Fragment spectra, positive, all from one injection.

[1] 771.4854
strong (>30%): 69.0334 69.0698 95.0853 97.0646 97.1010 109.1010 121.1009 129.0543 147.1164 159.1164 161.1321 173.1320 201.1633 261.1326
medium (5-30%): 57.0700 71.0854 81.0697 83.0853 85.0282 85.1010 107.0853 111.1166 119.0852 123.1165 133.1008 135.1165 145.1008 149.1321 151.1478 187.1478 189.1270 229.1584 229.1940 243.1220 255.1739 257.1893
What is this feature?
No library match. No confident formula. Low-mass fragments fit 173.1320 C13H17+, 161.1321 C12H17+, 159.1164 C12H15+, 151.1478 C11H19+, 149.1321 C11H17+, 147.1164 C11H15+, 145.1008 C11H13+, 135.1165 C10H15+, 133.1008 C10H13+, 129.0543 C6H9O3+, 123.1165 C9H15+, 119.0852 C9H11+, 111.1166 C8H15+, 109.1010 C8H13+, 107.0853 C8H11+, 97.1010 C7H13+, 97.0646 C6H9O+, 95.0853 C7H11+, 85.1010 C6H13+, 85.0282 C4H5O2+, 83.0853 C6H11+, 81.0697 C6H9+, 71.0854 C5H11+, 69.0698 C5H9+, 69.0334 C4H5O+, 57.0700 C4H9+. RT 6.2 min.

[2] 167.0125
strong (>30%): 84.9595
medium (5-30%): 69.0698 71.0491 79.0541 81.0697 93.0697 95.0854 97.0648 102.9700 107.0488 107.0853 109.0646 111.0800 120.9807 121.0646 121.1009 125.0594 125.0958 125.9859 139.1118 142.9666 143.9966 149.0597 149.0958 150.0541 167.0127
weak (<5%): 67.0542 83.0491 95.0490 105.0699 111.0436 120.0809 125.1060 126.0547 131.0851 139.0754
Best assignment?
Probably not a sample metabolite as such: calcium adduct ion, CaC5H7N2O2+. This scan alone may not settle the call. RT 6.2 min.

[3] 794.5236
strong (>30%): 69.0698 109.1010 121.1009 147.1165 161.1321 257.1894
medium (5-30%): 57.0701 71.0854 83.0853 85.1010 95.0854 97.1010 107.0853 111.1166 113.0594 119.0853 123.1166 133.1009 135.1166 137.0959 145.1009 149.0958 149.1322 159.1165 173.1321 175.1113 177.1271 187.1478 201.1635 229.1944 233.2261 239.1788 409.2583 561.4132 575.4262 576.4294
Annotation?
[M+NH4]+ of C40H72O14; a weak lead is Roselipin 1B, CCC(C)CC(C)CC(C)C(OC1OC(CO)C(O)C(O)C1O)C(C)C=C(C)C(O)C(C)C=C(C)C(O)C(C)C=C(C)C(=O)OCC(O)C(O)C(O)CO or something close to it. Class: Prenol lipids. RT 6.3 min.
Candidates for C40H72O14 [M+NH4]+, with the chance of each: Roselipin 1B, CCC(C)CC(C)CC(C)C(OC1OC(CO)C(O)C(O)C1O)C(C)C=C(C)C(O)C(C)C=C(C)C(O)C(C)C=C(C)C(=O)OCC(O)C(O)C(O)CO: 0.35 | CCC(C)CC(C)CC(C)C(OC1OC(CO)C(O)C(O)C1O)C(C)C=C(C)CC(C)(O)C=C(C)C(O)C(C)C=C(C)C(=O)OCC(O)C(O)C(O)CO: 0.04 | something else: 0.61
Assigned peaks: 57.0701: C4H9+ | 69.0698: C5H9+ | 71.0854: C5H11+ | 83.0853: C6H11+ | 85.1010: C6H13+ | 95.0854: C7H11+ | 97.1010: C7H13+ | 107.0853: C8H11+ | 109.1010: C8H13+ | 111.1166: C8H15+ | 113.0594: C6H9O2+ | 119.0853: C9H11+ | 123.1166: C9H15+ | 133.1009: C10H13+ | 135.1166: C10H15+ | 137.0959: C9H13O+ | 145.1009: C11H13+ | 147.1165: C11H15+ | 149.0958: C10H13O+ | 149.1322: C11H17+ | 159.1165: C12H15+ | 161.1321: C12H17+ | 173.1321: C13H17+ | 175.1113: C12H15O+ | 177.1271: C12H17O+ | 187.1478: C14H19+ | 201.1635: C15H21+ | 229.1944: C17H25+ | 233.2261: C17H29+ | 239.1788: C18H23+ | 257.1894: C18H25O+ | 409.2583: C23H37O6+

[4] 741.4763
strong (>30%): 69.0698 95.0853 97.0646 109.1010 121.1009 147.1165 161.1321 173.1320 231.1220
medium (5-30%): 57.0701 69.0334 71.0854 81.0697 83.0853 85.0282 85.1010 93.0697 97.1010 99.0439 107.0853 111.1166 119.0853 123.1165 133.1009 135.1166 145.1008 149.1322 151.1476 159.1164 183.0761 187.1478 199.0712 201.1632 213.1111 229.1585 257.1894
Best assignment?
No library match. Candidate ion formulas, none certain: C40H69O12+ 0.78. The first would be C40H68O12 as [M+H]+. If C40H69O12+: fragments: 257.1894 C18H25O+, 231.1220 C11H19O5+, 229.1585 C16H21O+, 213.1111 C11H17O4+, 201.1632 C15H21+, 187.1478 C14H19+, 173.1320 C13H17+, 161.1321 C12H17+, 159.1164 C12H15+, 151.1476 C11H19+, 149.1322 C11H17+, 147.1165 C11H15+, 145.1008 C11H13+, 135.1166 C10H15+, 133.1009 C10H13+, 123.1165 C9H15+, 119.0853 C9H11+, 111.1166 C8H15+, 109.1010 C8H13+, 107.0853 C8H11+, 99.0439 C5H7O2+, 97.1010 C7H13+, 97.0646 C6H9O+, 95.0853 C7H11+, 93.0697 C7H9+, 85.1010 C6H13+, 85.0282 C4H5O2+, 83.0853 C6H11+, 81.0697 C6H9+, 71.0854 C5H11+, 69.0698 C5H9+, 69.0334 C4H5O+, 57.0701 C4H9+. RT 6.3 min.

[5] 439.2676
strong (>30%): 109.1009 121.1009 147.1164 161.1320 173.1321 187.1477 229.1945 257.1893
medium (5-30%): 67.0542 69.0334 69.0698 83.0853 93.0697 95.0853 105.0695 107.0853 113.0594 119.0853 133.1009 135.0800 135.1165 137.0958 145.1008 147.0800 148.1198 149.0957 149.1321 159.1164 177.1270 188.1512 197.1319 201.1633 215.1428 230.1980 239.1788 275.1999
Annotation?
Ion C24H39O7+, likely [M+H]+ of C24H38O7; structure open. RT 6.3 min.
Assigned peaks: 67.0542: C5H7+ | 69.0334: C4H5O+ | 69.0698: C5H9+ | 83.0853: C6H11+ | 93.0697: C7H9+ | 95.0853: C7H11+ | 105.0695: C8H9+ | 107.0853: C8H11+ | 109.1009: C8H13+ | 113.0594: C6H9O2+ | 119.0853: C9H11+ | 133.1009: C10H13+ | 135.0800: C9H11O+ | 135.1165: C10H15+ | 137.0958: C9H13O+ | 145.1008: C11H13+ | 147.0800: C10H11O+ | 147.1164: C11H15+ | 149.0957: C10H13O+ | 149.1321: C11H17+ | 159.1164: C12H15+ | 161.1320: C12H17+ | 173.1321: C13H17+ | 177.1270: C12H17O+ | 187.1477: C14H19+ | 197.1319: C15H17+ | 201.1633: C15H21+ | 215.1428: C15H19O+ | 229.1945: C17H25+ | 239.1788: C18H23+ | 257.1893: C18H25O+ | 275.1999: C18H27O2+

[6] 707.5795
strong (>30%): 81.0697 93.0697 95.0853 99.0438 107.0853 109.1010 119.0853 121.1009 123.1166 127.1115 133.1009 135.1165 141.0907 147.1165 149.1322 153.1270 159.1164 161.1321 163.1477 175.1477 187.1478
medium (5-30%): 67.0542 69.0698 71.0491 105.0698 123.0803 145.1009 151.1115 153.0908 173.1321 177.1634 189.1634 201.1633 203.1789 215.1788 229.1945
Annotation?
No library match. Candidate ion formulas, none certain: C43H79O7+ 0.88. The first would be C43H78O7 as [M+H]+. If C43H79O7+: assigned ions: 229.1945 C17H25+, 215.1788 C16H23+, 203.1789 C15H23+, 201.1633 C15H21+, 189.1634 C14H21+, 187.1478 C14H19+, 177.1634 C13H21+, 175.1477 C13H19+, 173.1321 C13H17+, 163.1477 C12H19+, 161.1321 C12H17+, 159.1164 C12H15+, 153.1270 C10H17O+, 153.0908 C9H13O2+, 151.1115 C10H15O+, 149.1322 C11H17+, 147.1165 C11H15+, 145.1009 C11H13+, 141.0907 C8H13O2+, 135.1165 C10H15+, 133.1009 C10H13+, 127.1115 C8H15O+, 123.1166 C9H15+, 123.0803 C8H11O+, 119.0853 C9H11+, 109.1010 C8H13+, 107.0853 C8H11+, 105.0698 C8H9+, 99.0438 C5H7O2+, 95.0853 C7H11+, 93.0697 C7H9+, 81.0697 C6H9+, 71.0491 C4H7O+, 69.0698 C5H9+, 67.0542 C5H7+. RT 6.4 min.

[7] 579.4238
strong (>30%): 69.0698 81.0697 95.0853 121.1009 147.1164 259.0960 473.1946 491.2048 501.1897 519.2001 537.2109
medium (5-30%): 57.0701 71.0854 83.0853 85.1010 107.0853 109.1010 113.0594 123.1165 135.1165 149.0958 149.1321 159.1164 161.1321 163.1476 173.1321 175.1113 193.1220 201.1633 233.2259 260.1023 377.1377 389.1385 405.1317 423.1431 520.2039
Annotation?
Best ion formula, uncertain: C34H59O7+. This ion alone may not settle the call. RT 6.5 min.
Assigned peaks: 57.0701: C4H9+ | 69.0698: C5H9+ | 71.0854: C5H11+ | 81.0697: C6H9+ | 83.0853: C6H11+ | 85.1010: C6H13+ | 95.0853: C7H11+ | 107.0853: C8H11+ | 109.1010: C8H13+ | 113.0594: C6H9O2+ | 123.1165: C9H15+ | 135.1165: C10H15+ | 147.1164: C11H15+ | 149.0958: C10H13O+ | 149.1321: C11H17+ | 159.1164: C12H15+ | 161.1321: C12H17+ | 163.1476: C12H19+ | 173.1321: C13H17+ | 175.1113: C12H15O+ | 193.1220: C12H17O2+ | 201.1633: C15H21+ | 233.2259: C17H29+ | 259.0960: C15H15O4+

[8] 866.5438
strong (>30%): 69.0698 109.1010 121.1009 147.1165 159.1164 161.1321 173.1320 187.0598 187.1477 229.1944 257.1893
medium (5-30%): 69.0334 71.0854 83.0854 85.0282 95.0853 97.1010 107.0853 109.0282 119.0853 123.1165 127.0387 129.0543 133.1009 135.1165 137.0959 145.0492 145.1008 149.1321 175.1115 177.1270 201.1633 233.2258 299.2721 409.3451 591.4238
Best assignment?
Best ion formula, uncertain: C43H80NO16+. RT 6.5 min.
Candidates for C43H76O16 [M+NH4]+, with the chance of each: CCC(C)CC(C)CC(C)C(OC1OC(COC(C)=O)C(O)C(O)C1O)C(C)C=C(C)C(O)C(C)C=C(C)C(O)C(C)C=C(C)C(=O)OCC(O)C(O)C(O)C(O)CO: 0.08 | CCC(C)CC(C)CC(C)C(OC1OC(COC(C)=O)C(O)C(O)C1O)C(C)C=C(C)CC(C)(O)C=C(C)C(O)C(C)C=C(C)C(=O)OCC(O)C(O)C(O)C(O)CO: 0.03 | something else: 0.89
Assigned peaks: 69.0334: C4H5O+ | 69.0698: C5H9+ | 71.0854: C5H11+ | 83.0854: C6H11+ | 85.0282: C4H5O2+ | 95.0853: C7H11+ | 97.1010: C7H13+ | 107.0853: C8H11+ | 109.0282: C6H5O2+ | 109.1010: C8H13+ | 119.0853: C9H11+ | 123.1165: C9H15+ | 127.0387: C6H7O3+ | 129.0543: C6H9O3+ | 133.1009: C10H13+ | 135.1165: C10H15+ | 137.0959: C9H13O+ | 145.0492: C6H9O4+ | 145.1008: C11H13+ | 147.1165: C11H15+ | 149.1321: C11H17+ | 159.1164: C12H15+ | 161.1321: C12H17+ | 173.1320: C13H17+ | 175.1115: C12H15O+ | 177.1270: C12H17O+ | 187.0598: C8H11O5+ | 187.1477: C14H19+ | 201.1633: C15H21+ | 229.1944: C17H25+ | 233.2258: C17H29+ | 257.1893: C18H25O+ | 299.2721: C22H35+ | 409.3451: C29H45O+

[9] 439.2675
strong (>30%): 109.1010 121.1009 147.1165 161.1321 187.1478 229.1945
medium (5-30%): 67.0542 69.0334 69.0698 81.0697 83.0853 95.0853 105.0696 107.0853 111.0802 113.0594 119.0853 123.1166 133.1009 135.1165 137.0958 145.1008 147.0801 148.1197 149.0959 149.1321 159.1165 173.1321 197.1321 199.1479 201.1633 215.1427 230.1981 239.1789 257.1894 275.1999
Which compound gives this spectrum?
Ion C24H39O7+, likely [M+H]+ of C24H38O7; structure open. RT 6.5 min.
Assigned peaks: 67.0542: C5H7+ | 69.0334: C4H5O+ | 69.0698: C5H9+ | 81.0697: C6H9+ | 83.0853: C6H11+ | 95.0853: C7H11+ | 105.0696: C8H9+ | 107.0853: C8H11+ | 109.1010: C8H13+ | 111.0802: C7H11O+ | 113.0594: C6H9O2+ | 119.0853: C9H11+ | 123.1166: C9H15+ | 133.1009: C10H13+ | 135.1165: C10H15+ | 137.0958: C9H13O+ | 145.1008: C11H13+ | 147.0801: C10H11O+ | 147.1165: C11H15+ | 149.0959: C10H13O+ | 149.1321: C11H17+ | 159.1165: C12H15+ | 161.1321: C12H17+ | 173.1321: C13H17+ | 187.1478: C14H19+ | 197.1321: C15H17+ | 199.1479: C15H19+ | 201.1633: C15H21+ | 215.1427: C15H19O+ | 229.1945: C17H25+ | 239.1789: C18H23+ | 257.1894: C18H25O+ | 275.1999: C18H27O2+

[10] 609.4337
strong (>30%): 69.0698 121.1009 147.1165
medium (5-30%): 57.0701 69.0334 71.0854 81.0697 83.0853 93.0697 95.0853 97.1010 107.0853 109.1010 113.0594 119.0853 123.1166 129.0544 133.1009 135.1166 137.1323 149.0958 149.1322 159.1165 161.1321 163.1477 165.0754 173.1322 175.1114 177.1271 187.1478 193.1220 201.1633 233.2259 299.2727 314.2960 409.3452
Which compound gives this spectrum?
Best ion formula, uncertain: C35H61O8+. This ion alone may not settle the call. RT 6.5 min.
Assigned peaks: 57.0701: C4H9+ | 69.0334: C4H5O+ | 69.0698: C5H9+ | 71.0854: C5H11+ | 81.0697: C6H9+ | 83.0853: C6H11+ | 93.0697: C7H9+ | 95.0853: C7H11+ | 97.1010: C7H13+ | 107.0853: C8H11+ | 109.1010: C8H13+ | 113.0594: C6H9O2+ | 119.0853: C9H11+ | 123.1166: C9H15+ | 129.0544: C6H9O3+ | 133.1009: C10H13+ | 135.1166: C10H15+ | 137.1323: C10H17+ | 147.1165: C11H15+ | 149.0958: C10H13O+ | 149.1322: C11H17+ | 159.1165: C12H15+ | 161.1321: C12H17+ | 163.1477: C12H19+ | 165.0754: C6H13O5+ | 173.1322: C13H17+ | 175.1114: C12H15O+ | 177.1271: C12H17O+ | 187.1478: C14H19+ | 193.1220: C12H17O2+ | 201.1633: C15H21+ | 233.2259: C17H29+ | 299.2727: C22H35+

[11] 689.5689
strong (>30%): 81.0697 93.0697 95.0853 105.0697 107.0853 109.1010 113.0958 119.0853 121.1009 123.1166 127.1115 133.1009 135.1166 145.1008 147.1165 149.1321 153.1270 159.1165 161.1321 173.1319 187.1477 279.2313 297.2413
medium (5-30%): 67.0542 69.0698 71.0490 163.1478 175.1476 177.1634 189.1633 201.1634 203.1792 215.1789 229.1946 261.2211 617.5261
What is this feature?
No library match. Candidate ion formulas, none certain: C43H77O6+ 0.89. The first would be C43H76O6 as [M+H]+. If C43H77O6+: fragment formulas: 617.5261 C43H69O2+, 297.2413 C18H33O3+, 279.2313 C18H31O2+, 261.2211 C18H29O+, 229.1946 C17H25+, 215.1789 C16H23+, 203.1792 C15H23+, 201.1634 C15H21+, 189.1633 C14H21+, 187.1477 C14H19+, 177.1634 C13H21+, 175.1476 C13H19+, 173.1319 C13H17+, 163.1478 C12H19+, 161.1321 C12H17+, 159.1165 C12H15+, 153.1270 C10H17O+, 149.1321 C11H17+, 147.1165 C11H15+, 145.1008 C11H13+, 135.1166 C10H15+, 133.1009 C10H13+, 127.1115 C8H15O+, 123.1166 C9H15+, 119.0853 C9H11+, 113.0958 C7H13O+, 109.1010 C8H13+, 107.0853 C8H11+, 105.0697 C8H9+, 95.0853 C7H11+, 93.0697 C7H9+, 81.0697 C6H9+, 71.0490 C4H7O+, 69.0698 C5H9+, 67.0542 C5H7+. RT 6.6 min.

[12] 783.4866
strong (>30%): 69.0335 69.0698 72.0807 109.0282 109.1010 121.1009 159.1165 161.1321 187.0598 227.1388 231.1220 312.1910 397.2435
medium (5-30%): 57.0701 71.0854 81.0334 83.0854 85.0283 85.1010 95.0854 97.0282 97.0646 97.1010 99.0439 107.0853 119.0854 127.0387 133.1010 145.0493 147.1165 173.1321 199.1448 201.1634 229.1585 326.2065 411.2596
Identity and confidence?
Best ion formula, uncertain: C42H71O13+. RT 6.6 min.
Assigned peaks: 57.0701: C4H9+ | 69.0335: C4H5O+ | 69.0698: C5H9+ | 71.0854: C5H11+ | 81.0334: C5H5O+ | 83.0854: C6H11+ | 85.0283: C4H5O2+ | 85.1010: C6H13+ | 95.0854: C7H11+ | 97.0282: C5H5O2+ | 97.0646: C6H9O+ | 97.1010: C7H13+ | 99.0439: C5H7O2+ | 107.0853: C8H11+ | 109.0282: C6H5O2+ | 109.1010: C8H13+ | 119.0854: C9H11+ | 127.0387: C6H7O3+ | 133.1010: C10H13+ | 145.0493: C6H9O4+ | 147.1165: C11H15+ | 159.1165: C12H15+ | 161.1321: C12H17+ | 173.1321: C13H17+ | 187.0598: C8H11O5+ | 201.1634: C15H21+ | 229.1585: C16H21O+ | 231.1220: C11H19O5+ | 397.2435: C18H37O9+

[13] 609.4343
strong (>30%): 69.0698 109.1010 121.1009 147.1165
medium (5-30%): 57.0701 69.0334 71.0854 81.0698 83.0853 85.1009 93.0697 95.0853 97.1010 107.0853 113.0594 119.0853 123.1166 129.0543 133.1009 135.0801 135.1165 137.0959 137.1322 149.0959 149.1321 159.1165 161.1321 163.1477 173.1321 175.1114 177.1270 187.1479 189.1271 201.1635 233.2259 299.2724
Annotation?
Best ion formula, uncertain: C35H61O8+. This ion alone may not settle the call. RT 6.7 min.
Assigned peaks: 57.0701: C4H9+ | 69.0334: C4H5O+ | 69.0698: C5H9+ | 71.0854: C5H11+ | 81.0698: C6H9+ | 83.0853: C6H11+ | 85.1009: C6H13+ | 93.0697: C7H9+ | 95.0853: C7H11+ | 97.1010: C7H13+ | 107.0853: C8H11+ | 109.1010: C8H13+ | 113.0594: C6H9O2+ | 119.0853: C9H11+ | 123.1166: C9H15+ | 129.0543: C6H9O3+ | 133.1009: C10H13+ | 135.0801: C9H11O+ | 135.1165: C10H15+ | 137.0959: C9H13O+ | 137.1322: C10H17+ | 147.1165: C11H15+ | 149.0959: C10H13O+ | 149.1321: C11H17+ | 159.1165: C12H15+ | 161.1321: C12H17+ | 163.1477: C12H19+ | 173.1321: C13H17+ | 175.1114: C12H15O+ | 177.1270: C12H17O+ | 187.1479: C14H19+ | 189.1271: C13H17O+ | 201.1635: C15H21+ | 233.2259: C17H29+ | 299.2724: C22H35+

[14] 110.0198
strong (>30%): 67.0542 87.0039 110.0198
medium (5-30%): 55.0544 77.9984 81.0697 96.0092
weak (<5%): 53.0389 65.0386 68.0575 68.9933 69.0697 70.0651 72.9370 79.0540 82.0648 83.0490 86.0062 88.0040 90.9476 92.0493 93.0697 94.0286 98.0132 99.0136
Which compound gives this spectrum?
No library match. No confident formula. RT 6.7 min.

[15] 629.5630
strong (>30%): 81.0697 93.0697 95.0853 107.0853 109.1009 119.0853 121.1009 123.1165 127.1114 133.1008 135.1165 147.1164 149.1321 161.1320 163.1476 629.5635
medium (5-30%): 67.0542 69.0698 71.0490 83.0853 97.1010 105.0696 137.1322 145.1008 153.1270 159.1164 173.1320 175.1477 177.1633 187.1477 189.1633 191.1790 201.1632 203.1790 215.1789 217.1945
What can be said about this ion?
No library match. Candidate ion formulas, none certain: C45H73O+ 0.83. The first would be C45H72O as [M+H]+. If C45H73O+: fragments: 217.1945 C16H25+, 215.1789 C16H23+, 203.1790 C15H23+, 201.1632 C15H21+, 191.1790 C14H23+, 189.1633 C14H21+, 187.1477 C14H19+, 177.1633 C13H21+, 175.1477 C13H19+, 173.1320 C13H17+, 163.1476 C12H19+, 161.1320 C12H17+, 159.1164 C12H15+, 153.1270 C10H17O+, 149.1321 C11H17+, 147.1164 C11H15+, 145.1008 C11H13+, 137.1322 C10H17+, 135.1165 C10H15+, 133.1008 C10H13+, 127.1114 C8H15O+, 123.1165 C9H15+, 119.0853 C9H11+, 109.1009 C8H13+, 107.0853 C8H11+, 105.0696 C8H9+, 97.1010 C7H13+, 95.0853 C7H11+, 93.0697 C7H9+, 83.0853 C6H11+, 81.0697 C6H9+, 71.0490 C4H7O+, 69.0698 C5H9+, 67.0542 C5H7+. RT 6.7 min.

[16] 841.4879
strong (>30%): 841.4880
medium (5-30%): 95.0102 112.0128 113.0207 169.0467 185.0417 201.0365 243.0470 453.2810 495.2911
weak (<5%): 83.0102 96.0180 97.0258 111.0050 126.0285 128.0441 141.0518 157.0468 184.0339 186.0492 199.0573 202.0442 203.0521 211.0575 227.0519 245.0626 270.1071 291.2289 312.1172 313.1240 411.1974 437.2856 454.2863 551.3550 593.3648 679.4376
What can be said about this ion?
[M+Na]+ of C42H74O15; a weak lead is Roselipin 2B, CCC(C)CC(C)CC(C)C(OC1OC(COC(C)=O)C(O)C(O)C1O)C(C)C=C(C)C(O)C(C)C=C(C)C(O)C(C)C=C(C)C(=O)OCC(O)C(O)C(O)CO or something close to it. This scan alone may not settle the call. RT 6.7 min.
Candidates for C42H74O15 [M+Na]+, with the chance of each: Roselipin 2B, CCC(C)CC(C)CC(C)C(OC1OC(COC(C)=O)C(O)C(O)C1O)C(C)C=C(C)C(O)C(C)C=C(C)C(O)C(C)C=C(C)C(=O)OCC(O)C(O)C(O)CO: 0.66 | something else: 0.34
Assigned peaks: 83.0102: C2H4NaO2+ | 95.0102: C3H4NaO2+ | 97.0258: C3H6NaO2+ | 111.0050: C3H4NaO3+ | 113.0207: C3H6NaO3+ | 141.0518: C5H10NaO3+ | 157.0468: C5H10NaO4+ | 169.0467: C6H10NaO4+ | 185.0417: C6H10NaO5+ | 199.0573: C7H12NaO5+ | 201.0365: C6H10NaO6+ | 203.0521: C6H12NaO6+ | 211.0575: C8H12NaO5+ | 227.0519: C8H12NaO6+ | 243.0470: C8H12NaO7+ | 245.0626: C8H14NaO7+ | 291.2289: C17H32NaO2+ | 313.1240: C13H22NaO7+ | 411.1974: C19H32NaO8+ | 437.2856: C23H42NaO6+ | 453.2810: C23H42NaO7+ | 495.2911: C25H44NaO8+ | 679.4376: C36H64NaO10+ | 841.4880: C42H74NaO15+ (precursor)

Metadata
Source: Alternaria
MS platform: Q Exactive
Study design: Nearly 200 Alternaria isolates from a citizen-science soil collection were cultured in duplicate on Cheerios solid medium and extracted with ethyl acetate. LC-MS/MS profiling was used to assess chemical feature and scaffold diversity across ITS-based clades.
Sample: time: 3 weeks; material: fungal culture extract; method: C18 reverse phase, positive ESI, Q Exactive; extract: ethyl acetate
Dataset: Chemical and Genetic Fungal Diversity
